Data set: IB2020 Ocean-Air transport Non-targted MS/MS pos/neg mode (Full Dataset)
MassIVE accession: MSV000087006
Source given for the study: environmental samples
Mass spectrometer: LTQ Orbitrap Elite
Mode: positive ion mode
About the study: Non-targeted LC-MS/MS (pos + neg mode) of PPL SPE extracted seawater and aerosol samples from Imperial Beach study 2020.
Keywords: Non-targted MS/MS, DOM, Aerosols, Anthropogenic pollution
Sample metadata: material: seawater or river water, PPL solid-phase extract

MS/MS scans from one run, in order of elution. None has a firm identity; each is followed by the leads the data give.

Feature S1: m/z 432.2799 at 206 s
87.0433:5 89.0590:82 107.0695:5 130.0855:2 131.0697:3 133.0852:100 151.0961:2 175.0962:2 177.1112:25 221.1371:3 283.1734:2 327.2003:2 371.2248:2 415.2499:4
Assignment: Peaks explained: 133.0852 C6H13O3+, 89.0590 C4H9O2+. [M+NH4]+ of C18H38O10, probably Nonaethylene glycol, OCCOCCOCCOCCOCCOCCOCCOCCOCCO. Class: Organooxygen compounds.
Chance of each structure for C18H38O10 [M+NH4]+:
- Nonaethylene glycol, OCCOCCOCCOCCOCCOCCOCCOCCOCCO (88%)
- other (12%)

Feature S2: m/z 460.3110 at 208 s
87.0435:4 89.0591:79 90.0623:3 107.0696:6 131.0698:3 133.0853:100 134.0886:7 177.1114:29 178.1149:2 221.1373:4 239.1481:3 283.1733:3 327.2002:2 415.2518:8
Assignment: Fragment formulas: 415.2518 C18H39O10+, 177.1114 C8H17O4+, 133.0853 C6H13O3+, 107.0696 C4H11O3+, 89.0591 C4H9O2+, 87.0435 C4H7O2+. Tentatively PEG-10EO, CCOCCOCCOCCOCCOCCOCCOCCOCCOCCO (C20H42O10, [M+NH4]+). Class: Organooxygen compounds.
Chance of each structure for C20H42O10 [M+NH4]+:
- PEG-10EO, CCOCCOCCOCCOCCOCCOCCOCCOCCOCCO (55%)
- other (45%)

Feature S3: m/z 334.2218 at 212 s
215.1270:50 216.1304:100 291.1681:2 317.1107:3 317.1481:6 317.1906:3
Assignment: Best ion formula, uncertain: C16H32NO6+. A better scan would help confirm this. Much of the strong signal is not assigned to this ion.

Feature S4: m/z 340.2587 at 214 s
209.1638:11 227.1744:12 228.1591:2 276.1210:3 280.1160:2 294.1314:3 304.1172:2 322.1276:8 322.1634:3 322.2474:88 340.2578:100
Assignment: [M+H]+ of C18H33N3O3, probably O=C1CCCCCNC(=O)CCCCCNC(=O)CCCCCN1.
Chance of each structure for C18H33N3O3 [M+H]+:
- O=C1CCCCCNC(=O)CCCCCNC(=O)CCCCCN1 (73%)
- other (27%)

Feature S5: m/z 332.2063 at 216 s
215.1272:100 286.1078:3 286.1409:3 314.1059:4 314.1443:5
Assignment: Likely formula C16H26O6 ([M+NH4]+, ion C16H30NO6+). A better scan would help confirm this.

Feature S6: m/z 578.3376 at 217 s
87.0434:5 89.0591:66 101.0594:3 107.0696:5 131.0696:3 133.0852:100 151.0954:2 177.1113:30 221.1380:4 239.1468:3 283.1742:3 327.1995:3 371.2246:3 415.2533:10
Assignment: Fragment formulas: 177.1113 C8H17O4+, 133.0852 C6H13O3+, 107.0696 C4H11O3+, 89.0591 C4H9O2+. Best ion formula, uncertain: C24H52NO14+. Class: Organooxygen compounds.

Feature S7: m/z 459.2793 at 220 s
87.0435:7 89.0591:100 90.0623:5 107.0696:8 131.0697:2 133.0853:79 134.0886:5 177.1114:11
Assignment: Assigned ions: 177.1114 C8H17O4+, 133.0853 C6H13O3+, 107.0696 C4H11O3+, 89.0591 C4H9O2+. [M+H]+ of C20H42O11, probably decaethylene glycol, OCCOCCOCCOCCOCCOCCOCCOCCOCCOCCO. Class: Organooxygen compounds.
Chance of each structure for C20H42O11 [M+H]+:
- decaethylene glycol, OCCOCCOCCOCCOCCOCCOCCOCCOCCOCCO (71%)
- other (29%)

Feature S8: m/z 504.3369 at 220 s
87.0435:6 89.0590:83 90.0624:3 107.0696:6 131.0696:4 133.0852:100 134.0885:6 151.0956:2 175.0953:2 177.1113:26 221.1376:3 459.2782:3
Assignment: Main product ions: 177.1113 C8H17O4+, 133.0852 C6H13O3+, 107.0696 C4H11O3+, 89.0590 C4H9O2+, 87.0435 C4H7O2+. Tentatively CCOCCOCCOCCOCCOCCOCCOCCOCCOCCOCCO (C22H46O11, [M+NH4]+). Class: Organooxygen compounds.
Chance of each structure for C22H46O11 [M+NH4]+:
- CCOCCOCCOCCOCCOCCOCCOCCOCCOCCOCCO (64%)
- OCCOCCOCCOCCOCCCCOCCOCCOCCOCCOCCO (3%)
- other (33%)

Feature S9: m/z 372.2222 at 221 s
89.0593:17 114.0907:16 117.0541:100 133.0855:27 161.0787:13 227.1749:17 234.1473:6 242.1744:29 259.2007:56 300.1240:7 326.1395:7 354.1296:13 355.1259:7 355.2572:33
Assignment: Low-mass fragments fit 133.0855 C6H13O3+, 117.0541 C5H9O3+, 114.0907 C6H12NO+, 89.0593 C4H9O2+. Often a marker: 133.0855 (polyethylene glycol unit), 89.0593 (polyethylene glycol unit); isomers are possible.

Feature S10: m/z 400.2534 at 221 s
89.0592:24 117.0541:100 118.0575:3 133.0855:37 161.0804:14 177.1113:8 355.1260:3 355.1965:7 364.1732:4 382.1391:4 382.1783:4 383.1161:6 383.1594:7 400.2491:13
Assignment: Likely formula C17H34O9 ([M+NH4]+, ion C17H38NO9+). Class: Carboxylic acids and derivatives.
Chance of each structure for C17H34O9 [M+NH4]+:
- CCOCCOCCOCCOCCOCCOCCOCC(=O)OC (50%)
- CCOC(=O)CCOCCOCCOCCOCCOCCOCCO (14%)
- other (36%)

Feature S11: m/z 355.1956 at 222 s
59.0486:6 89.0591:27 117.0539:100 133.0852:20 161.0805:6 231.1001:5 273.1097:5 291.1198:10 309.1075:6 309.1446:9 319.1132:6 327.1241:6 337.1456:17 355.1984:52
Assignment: Candidate ion formulas, none certain: C15H31O9+ (40% of fragment height). Low-mass fragments fit 133.0852 C6H13O3+, 117.0539 C5H9O3+, 89.0591 C4H9O2+, 59.0486 C3H7O+. Often a marker: 133.0852 (polyethylene glycol unit), 89.0591 (polyethylene glycol unit); isomers are possible.

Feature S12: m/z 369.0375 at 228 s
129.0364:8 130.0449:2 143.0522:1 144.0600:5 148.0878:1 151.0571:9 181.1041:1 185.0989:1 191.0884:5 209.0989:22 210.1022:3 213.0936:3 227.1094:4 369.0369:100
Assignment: Candidate ion formulas, none certain: C16H18O4PS2+ (85% of fragment height); C17H18ClO3S2+ (85% of fragment height). If right, neutral C16H17O4PS2, [M+H]+.

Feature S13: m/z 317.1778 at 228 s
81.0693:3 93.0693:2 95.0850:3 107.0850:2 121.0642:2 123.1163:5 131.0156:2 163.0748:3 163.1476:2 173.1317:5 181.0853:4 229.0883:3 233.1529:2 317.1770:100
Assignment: Best ion formula, uncertain: C16H29O4S+. Another ion of the same compound would help confirm this.

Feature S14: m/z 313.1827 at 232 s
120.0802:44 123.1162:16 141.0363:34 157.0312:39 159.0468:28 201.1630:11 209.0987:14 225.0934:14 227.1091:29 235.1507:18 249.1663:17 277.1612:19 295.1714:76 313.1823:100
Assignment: Precursor loses H2O to 295.1714, 2 H2O to 277.1612, CH2O2 + H2O to 249.1663. Low-mass fragments fit 123.1162 C9H15+.

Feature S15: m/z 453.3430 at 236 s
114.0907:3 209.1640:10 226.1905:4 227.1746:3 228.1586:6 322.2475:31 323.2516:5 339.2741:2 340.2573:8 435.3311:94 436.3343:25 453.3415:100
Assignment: Peaks explained: 435.3311 C24H43N4O3+, 340.2573 C18H34N3O3+, 322.2475 C18H32N3O2+, 228.1586 C12H22NO3+, 209.1640 C12H21N2O+. Tentatively O=C1CCCCCNC(=O)CCCCCNC(=O)CCCCCNC(=O)CCCCCN1 (C24H44N4O4, [M+H]+). Class: Lactams.
Chance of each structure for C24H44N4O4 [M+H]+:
- O=C1CCCCCNC(=O)CCCCCNC(=O)CCCCCNC(=O)CCCCCN1 (65%)
- other (35%)

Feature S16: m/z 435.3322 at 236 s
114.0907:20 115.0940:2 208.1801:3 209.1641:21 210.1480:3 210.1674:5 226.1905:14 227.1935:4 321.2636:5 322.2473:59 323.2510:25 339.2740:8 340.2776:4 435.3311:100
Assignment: Best ion formula, uncertain: C24H43N4O3+.

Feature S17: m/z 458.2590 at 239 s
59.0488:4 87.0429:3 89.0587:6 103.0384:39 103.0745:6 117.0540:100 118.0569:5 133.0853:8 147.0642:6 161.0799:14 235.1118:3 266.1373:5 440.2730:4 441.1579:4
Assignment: Peaks explained: 161.0799 C7H13O4+, 117.0540 C5H9O3+, 103.0384 C4H7O3+. Tentatively COC(=O)CCOCCOCCOCCOCCOCCOCCOCC(=O)OC or a related isomer (C19H36O11, [M+NH4]+). Class: Carboxylic acids and derivatives.
Chance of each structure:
- COC(=O)CCOCCOCCOCCOCCOCCOCCOCC(=O)OC as [M+NH4]+ (34%)
- NOCCOCCOCCOCCOCCOCCOCCOCCOCCC(=O)O as [M+H]+ (16%)
- COC(=O)CCOCCOCCOCCOCCOCCOCCOCCC(=O)O as [M+NH4]+ (3%)
- other (47%)

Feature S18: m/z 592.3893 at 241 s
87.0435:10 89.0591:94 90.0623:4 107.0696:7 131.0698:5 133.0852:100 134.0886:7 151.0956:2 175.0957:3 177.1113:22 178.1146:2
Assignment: Main product ions: 177.1113 C8H17O4+, 133.0852 C6H13O3+, 89.0591 C4H9O2+, 87.0435 C4H7O2+. Likely formula C26H54O13 ([M+NH4]+, ion C26H58NO13+). Class: Organooxygen compounds.
Chance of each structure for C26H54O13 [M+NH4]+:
- CCOCCOCCOCCOCCOCCOCCOCCOCCOCCOCCOCCOCCO (43%)
- OCCOCCOCCOCCOCCOCCCCOCCOCCOCCOCCOCCOCCO (5%)
- other (52%)

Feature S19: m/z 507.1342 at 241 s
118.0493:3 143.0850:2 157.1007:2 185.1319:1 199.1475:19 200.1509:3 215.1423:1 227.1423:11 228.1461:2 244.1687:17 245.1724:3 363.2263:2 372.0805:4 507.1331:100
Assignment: Low-mass fragments fit 157.1007 C12H13+, 143.0850 C11H11+, 118.0493 C4H8NO3+.

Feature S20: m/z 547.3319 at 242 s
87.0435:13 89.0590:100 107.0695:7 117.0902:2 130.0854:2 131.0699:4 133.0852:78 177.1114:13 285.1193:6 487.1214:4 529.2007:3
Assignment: [M+H]+ of C24H50O13, probably dodecaethylene glycol, OCCOCCOCCOCCOCCOCCOCCOCCOCCOCCOCCOCCO. Class: Organooxygen compounds.
Chance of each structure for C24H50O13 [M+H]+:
- dodecaethylene glycol, OCCOCCOCCOCCOCCOCCOCCOCCOCCOCCOCCOCCO (83%)
- other (17%)

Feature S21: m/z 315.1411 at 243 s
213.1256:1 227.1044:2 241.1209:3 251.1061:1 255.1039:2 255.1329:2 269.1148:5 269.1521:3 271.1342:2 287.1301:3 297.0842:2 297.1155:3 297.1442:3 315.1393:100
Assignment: Likely calcium adduct ion: CaC13H27N2O2S+.

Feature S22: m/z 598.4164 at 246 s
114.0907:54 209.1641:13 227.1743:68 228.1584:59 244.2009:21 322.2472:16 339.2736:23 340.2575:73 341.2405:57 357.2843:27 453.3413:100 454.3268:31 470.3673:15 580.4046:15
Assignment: Likely formula C30H55N5O7 ([M+H]+, ion C30H56N5O7+).
Chance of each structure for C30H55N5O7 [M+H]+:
- NC(=O)CCCCCNC(=O)CCCCCNC(=O)CCCCCNC(=O)CCCCCNC(=O)CCCCC(=O)O (in silico) (10%)
- other (90%)

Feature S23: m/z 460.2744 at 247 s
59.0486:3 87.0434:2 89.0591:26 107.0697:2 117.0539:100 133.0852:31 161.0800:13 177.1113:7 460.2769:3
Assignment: [M+NH4]+ of C19H38O11, probably COC(=O)COCCOCCOCCOCCOCCOCCOCCOCCO. Class: Carboxylic acids and derivatives.
Chance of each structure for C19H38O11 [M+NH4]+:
- COC(=O)COCCOCCOCCOCCOCCOCCOCCOCCO (74%)
- O=C(O)CCOCCOCCOCCOCCOCCOCCOCCOCCO (5%)
- other (21%)

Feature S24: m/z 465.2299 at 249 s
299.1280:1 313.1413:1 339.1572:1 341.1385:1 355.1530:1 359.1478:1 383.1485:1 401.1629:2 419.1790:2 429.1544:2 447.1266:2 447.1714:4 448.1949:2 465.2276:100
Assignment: The ion is C19H38NaO11+. Another ion of the same compound would help confirm this.

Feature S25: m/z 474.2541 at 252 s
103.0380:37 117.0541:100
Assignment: Best ion formula, uncertain: C19H40NO12+. Another ion of the same compound would help confirm this.

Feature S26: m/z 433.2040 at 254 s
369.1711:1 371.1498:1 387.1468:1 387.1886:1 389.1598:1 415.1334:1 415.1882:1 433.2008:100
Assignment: Best ion formula, uncertain: C18H34NaO10+. Another ion of the same compound would help confirm this.

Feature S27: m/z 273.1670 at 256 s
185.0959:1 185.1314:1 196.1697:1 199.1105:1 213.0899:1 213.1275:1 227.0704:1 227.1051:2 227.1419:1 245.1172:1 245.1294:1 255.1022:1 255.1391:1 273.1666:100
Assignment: The ion is C12H26NaO5+. Another ion of the same compound would help confirm this.

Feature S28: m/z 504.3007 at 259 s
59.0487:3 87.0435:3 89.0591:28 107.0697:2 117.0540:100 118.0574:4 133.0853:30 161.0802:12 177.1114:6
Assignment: [M+NH4]+ of C21H42O12, probably COC(=O)COCCOCCOCCOCCOCCOCCOCCOCCOCCO. Class: Carboxylic acids and derivatives.
Chance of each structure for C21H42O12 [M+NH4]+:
- COC(=O)COCCOCCOCCOCCOCCOCCOCCOCCOCCO (79%)
- other (21%)

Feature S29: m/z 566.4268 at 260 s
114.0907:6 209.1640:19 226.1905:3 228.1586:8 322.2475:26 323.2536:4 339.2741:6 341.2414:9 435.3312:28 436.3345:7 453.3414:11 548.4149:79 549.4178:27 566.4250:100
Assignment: Likely formula C30H55N5O5 ([M+H]+, ion C30H56N5O5+).
Chance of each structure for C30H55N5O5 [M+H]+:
- O=C1CCCCCNC(=O)CCCCCNC(=O)CCCCCNC(=O)CCCCCNC(=O)CCCCCN1 (45%)
- other (55%)
